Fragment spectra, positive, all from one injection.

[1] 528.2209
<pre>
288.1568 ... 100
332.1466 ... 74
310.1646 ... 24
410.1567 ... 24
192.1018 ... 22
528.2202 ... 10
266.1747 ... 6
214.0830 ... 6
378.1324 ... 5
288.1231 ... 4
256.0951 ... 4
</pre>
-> Ranked ion formulas (unconfirmed): C26H35NNaO9+ (91% of fragment height). Observed at 7.2 min.

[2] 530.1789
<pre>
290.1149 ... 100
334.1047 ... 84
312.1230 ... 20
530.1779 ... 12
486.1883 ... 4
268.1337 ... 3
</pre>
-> Tentative composition C25H33KNO9+. This ion alone may not settle the call. Estimated probability 0.68. Observed at 7.2 min.
Peak formulas, by exact mass: 290.1149 C14H21KNO3+ | 312.1230 C18H18NO4+ | 334.1047 C15H21KNO5+ | 486.1883 C24H33KNO7+ | 530.1779 C25H33KNO9+ precursor

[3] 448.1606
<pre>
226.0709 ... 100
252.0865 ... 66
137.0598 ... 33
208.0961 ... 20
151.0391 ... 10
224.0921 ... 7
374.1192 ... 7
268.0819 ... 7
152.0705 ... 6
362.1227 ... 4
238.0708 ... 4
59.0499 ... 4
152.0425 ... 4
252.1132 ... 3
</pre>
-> Low-mass fragments fit 152.0705 C8H10NO2+. Observed at 7.1 min.

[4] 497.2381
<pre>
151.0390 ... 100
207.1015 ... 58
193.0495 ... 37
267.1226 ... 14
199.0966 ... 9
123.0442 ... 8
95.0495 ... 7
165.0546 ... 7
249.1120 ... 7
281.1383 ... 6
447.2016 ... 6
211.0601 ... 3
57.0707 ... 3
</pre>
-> Ranked ion formulas (unconfirmed): C25H37O10+ (94% of fragment height). Under C25H37O10+: assigned ions: 447.2016 C24H31O8+, 281.1383 C15H21O5+, 267.1226 C14H19O5+, 249.1120 C14H17O4+, 207.1015 C12H15O3+, 199.0966 C10H15O4+, 193.0495 C10H9O4+, 165.0546 C9H9O3+, 151.0390 C8H7O3+, 123.0442 C7H7O2+, 95.0495 C6H7O+. Observed at 8.1 min.

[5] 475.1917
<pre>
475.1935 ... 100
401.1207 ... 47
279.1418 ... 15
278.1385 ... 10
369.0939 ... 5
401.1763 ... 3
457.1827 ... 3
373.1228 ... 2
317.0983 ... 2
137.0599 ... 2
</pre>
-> Tentative composition C23H32NaO9+. Estimated probability 0.79. Observed at 7.3 min.
Peak formulas, by exact mass: 401.1207 C19H22NaO8+ | 457.1827 C23H30NaO8+ | 475.1935 C23H32NaO9+ precursor

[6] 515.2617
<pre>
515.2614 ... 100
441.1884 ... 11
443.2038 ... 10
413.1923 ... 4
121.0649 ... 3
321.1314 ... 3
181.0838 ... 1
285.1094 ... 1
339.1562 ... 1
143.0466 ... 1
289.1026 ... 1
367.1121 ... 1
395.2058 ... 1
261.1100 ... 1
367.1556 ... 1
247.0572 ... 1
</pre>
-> Tentative composition C27H40NaO8+. Estimated probability 0.74. Observed at 8.4 min.
Peak formulas, by exact mass: 121.0649 C8H9O+ | 143.0466 C8H8NaO+ | 181.0838 C8H14NaO3+ | 247.0572 C11H12NaO5+ | 261.1100 C13H18NaO4+ | 285.1094 C15H18NaO4+ | 321.1314 C15H22NaO6+ | 339.1562 C19H24NaO4+ | 395.2058 C21H31O7+ | 413.1923 C22H30NaO6+ | 441.1884 C23H30NaO7+ | 443.2038 C23H32NaO7+ | 515.2614 C27H40NaO8+ precursor

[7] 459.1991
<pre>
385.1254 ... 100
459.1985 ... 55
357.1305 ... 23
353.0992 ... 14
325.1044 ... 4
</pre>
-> Tentative composition C23H32NaO8+. Estimated probability 0.89. Observed at 7.4 min.
Peak formulas, by exact mass: 325.1044 C17H18NaO5+ | 357.1305 C18H22NaO6+ | 385.1254 C19H22NaO7+ | 459.1985 C23H32NaO8+ precursor

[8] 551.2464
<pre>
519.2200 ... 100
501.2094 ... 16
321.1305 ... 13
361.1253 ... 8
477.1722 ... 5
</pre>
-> Tentative composition C26H40NaO11+. Estimated probability 0.71. Observed at 7.7 min.
Peak formulas, by exact mass: 321.1305 C15H22NaO6+ | 361.1253 C17H22NaO7+ | 477.1722 C22H30NaO10+ | 519.2200 C25H36NaO10+

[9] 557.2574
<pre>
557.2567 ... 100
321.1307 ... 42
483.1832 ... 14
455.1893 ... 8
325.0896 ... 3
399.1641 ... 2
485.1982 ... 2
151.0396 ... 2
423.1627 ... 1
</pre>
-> Tentative composition C25H42NaO12+. Estimated probability 0.63. Observed at 7.3 min.
Peak formulas, by exact mass: 321.1307 C15H22NaO6+ | 325.0896 C13H18NaO8+ | 399.1641 C19H27O9+ | 455.1893 C20H32NaO10+ | 483.1832 C21H32NaO11+ | 557.2567 C25H42NaO12+ precursor

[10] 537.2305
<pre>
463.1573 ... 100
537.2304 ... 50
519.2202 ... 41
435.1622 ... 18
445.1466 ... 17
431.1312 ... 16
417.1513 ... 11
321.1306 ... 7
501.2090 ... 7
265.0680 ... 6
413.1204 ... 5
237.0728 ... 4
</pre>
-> Ion C25H38NaO11+, likely [M+Na]+ of C25H38O11; structure open. Estimated probability 0.81. Observed at 7.0 min.
Peak formulas, by exact mass: 265.0680 C11H14NaO6+ | 321.1306 C15H22NaO6+ | 417.1513 C20H26NaO8+ | 435.1622 C20H28NaO9+ | 463.1573 C21H28NaO10+ | 519.2202 C25H36NaO10+ | 537.2304 C25H38NaO11+ precursor

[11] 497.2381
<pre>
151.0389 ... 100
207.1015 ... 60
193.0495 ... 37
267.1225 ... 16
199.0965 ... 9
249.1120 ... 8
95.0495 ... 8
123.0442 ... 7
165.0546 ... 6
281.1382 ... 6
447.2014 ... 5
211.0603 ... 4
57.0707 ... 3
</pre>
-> Tentative composition C25H37O10+. This ion alone may not settle the call. Estimated probability 0.62. Observed at 6.9 min.
Peak formulas, by exact mass: 95.0495 C6H7O+ | 123.0442 C7H7O2+ | 151.0389 C8H7O3+ | 165.0546 C9H9O3+ | 193.0495 C10H9O4+ | 199.0965 C10H15O4+ | 207.1015 C12H15O3+ | 249.1120 C14H17O4+ | 267.1225 C14H19O5+ | 281.1382 C15H21O5+ | 447.2014 C24H31O8+

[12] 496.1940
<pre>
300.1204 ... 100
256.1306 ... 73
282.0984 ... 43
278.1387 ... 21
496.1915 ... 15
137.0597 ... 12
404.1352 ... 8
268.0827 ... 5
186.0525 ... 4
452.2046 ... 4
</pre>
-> Unassigned. Observed at 7.3 min.

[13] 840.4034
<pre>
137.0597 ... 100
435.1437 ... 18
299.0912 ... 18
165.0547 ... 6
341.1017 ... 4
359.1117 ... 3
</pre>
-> Ion C41H62NO17+, likely [M+NH4]+ of C41H58O17; structure open. A better scan would help confirm this. Estimated probability 0.81. Observed at 7.0 min.
Peak formulas, by exact mass: 165.0547 C9H9O3+ | 299.0912 C17H15O5+ | 435.1437 C25H23O7+

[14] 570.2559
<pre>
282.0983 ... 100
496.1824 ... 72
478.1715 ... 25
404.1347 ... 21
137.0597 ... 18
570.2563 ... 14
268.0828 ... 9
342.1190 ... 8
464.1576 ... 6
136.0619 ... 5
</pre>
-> Ranked ion formulas (unconfirmed): C28H36N5O8+ (85% of fragment height). Low-mass fragments fit 136.0619 C5H6N5+. Observed at 7.3 min.

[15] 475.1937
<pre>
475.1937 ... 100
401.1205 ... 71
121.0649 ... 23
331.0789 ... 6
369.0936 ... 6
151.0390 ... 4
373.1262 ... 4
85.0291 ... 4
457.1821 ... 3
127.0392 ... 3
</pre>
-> Tentative composition C23H32NaO9+. Estimated probability 0.79. Observed at 7.7 min.
Peak formulas, by exact mass: 85.0291 C4H5O2+ | 121.0649 C8H9O+ | 151.0390 C8H7O3+ | 331.0789 C15H16NaO7+ | 373.1262 C18H22NaO7+ | 401.1205 C19H22NaO8+ | 457.1821 C23H30NaO8+ | 475.1937 C23H32NaO9+ precursor

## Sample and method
Species: Olea europaea
Acquired on: Orbitrap Fusion
Setting: botanical garden, adult live plants
Material: leaf
Data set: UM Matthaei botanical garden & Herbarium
Tags: Plant peptides
